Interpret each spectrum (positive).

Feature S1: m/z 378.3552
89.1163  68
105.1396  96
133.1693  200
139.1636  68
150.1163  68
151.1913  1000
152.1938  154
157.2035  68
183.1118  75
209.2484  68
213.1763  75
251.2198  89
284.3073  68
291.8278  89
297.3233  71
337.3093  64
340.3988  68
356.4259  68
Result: Ion formula C21H48NO4+; adduct and structure open. A better scan would help confirm this. Some main peaks are unassigned, so the spectrum may be mixed. tR 464 s.

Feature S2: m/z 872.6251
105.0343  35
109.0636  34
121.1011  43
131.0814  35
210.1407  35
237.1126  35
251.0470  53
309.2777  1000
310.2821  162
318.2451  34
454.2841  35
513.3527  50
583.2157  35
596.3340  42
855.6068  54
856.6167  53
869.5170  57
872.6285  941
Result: Likely formula C44H86O15 ([M+NH4]+, ion C44H90NO15+). A better scan would help confirm this. (p = 0.74). tR 457 s.
Structure candidates for C44H86O15 [M+NH4]+, most likely first: CCCCCCCCC=CCCCCCCCC(=O)OCCOCCOCCOCCOCCOCCOCCOCCOCCOCCOCCOCCOCCO (in silico) (0.14); something else (0.86)
Peak assignments: m/z 121.1011 C9H13+; m/z 309.2777 C20H37O2+; m/z 855.6068 C44H87O15+ (NH3 lost); m/z 872.6285 precursor

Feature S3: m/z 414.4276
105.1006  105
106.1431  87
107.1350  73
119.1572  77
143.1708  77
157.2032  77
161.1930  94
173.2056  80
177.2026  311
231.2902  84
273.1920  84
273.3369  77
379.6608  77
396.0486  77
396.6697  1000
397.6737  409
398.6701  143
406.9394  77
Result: Tentative composition C26H56NO2+. A better scan would help confirm this. tR 462 s.

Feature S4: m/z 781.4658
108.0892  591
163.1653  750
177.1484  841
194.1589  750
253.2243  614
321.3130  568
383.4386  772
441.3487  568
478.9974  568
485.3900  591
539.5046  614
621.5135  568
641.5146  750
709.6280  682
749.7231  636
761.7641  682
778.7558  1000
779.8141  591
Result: Tentative composition C40H70NaO13+. Another ion of the same compound would help confirm this. tR 465 s.

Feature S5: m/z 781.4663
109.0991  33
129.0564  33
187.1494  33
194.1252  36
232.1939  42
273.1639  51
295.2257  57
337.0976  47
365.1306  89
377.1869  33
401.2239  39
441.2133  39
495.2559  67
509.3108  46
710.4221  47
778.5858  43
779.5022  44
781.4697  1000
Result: Likely formula C40H70O13 ([M+Na]+, ion C40H70NaO13+). Another ion of the same compound would help confirm this. (p = 0.74). tR 467 s.
Peak assignments: m/z 441.2133 C22H33O9+; m/z 781.4697 precursor

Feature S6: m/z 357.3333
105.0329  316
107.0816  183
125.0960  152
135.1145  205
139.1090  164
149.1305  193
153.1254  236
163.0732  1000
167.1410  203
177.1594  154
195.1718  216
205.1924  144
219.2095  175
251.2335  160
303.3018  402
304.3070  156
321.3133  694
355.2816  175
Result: Likely formula C22H44O3 ([M+H]+, ion C22H45O3+). tR 457 s.

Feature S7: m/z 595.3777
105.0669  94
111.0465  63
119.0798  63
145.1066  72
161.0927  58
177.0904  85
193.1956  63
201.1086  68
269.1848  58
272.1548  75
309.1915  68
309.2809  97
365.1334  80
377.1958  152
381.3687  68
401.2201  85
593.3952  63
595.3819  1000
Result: Tentative composition C31H56NaO9+. Another ion of the same compound would help confirm this. (p = 0.71). tR 452 s.
Peak assignments: m/z 161.0927 C9H14NaO+; m/z 177.0904 C11H13O2+; m/z 193.1956 C14H25+; m/z 201.1086 C8H18NaO4+; m/z 269.1848 C17H26NaO+; m/z 309.1915 C14H29O7+; m/z 377.1958 C19H30NaO6+; m/z 381.3687 C25H49O2+; m/z 595.3819 precursor

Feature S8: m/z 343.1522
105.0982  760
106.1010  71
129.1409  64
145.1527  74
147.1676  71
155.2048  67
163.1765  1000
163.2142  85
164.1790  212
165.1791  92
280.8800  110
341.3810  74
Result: Tentative composition C20H23O5+. A better scan would help confirm this. Some main peaks are unassigned, so the spectrum may be mixed. tR 461 s.

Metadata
Source: Homo sapiens
Instrument: maXis
Material: skin swab
Title: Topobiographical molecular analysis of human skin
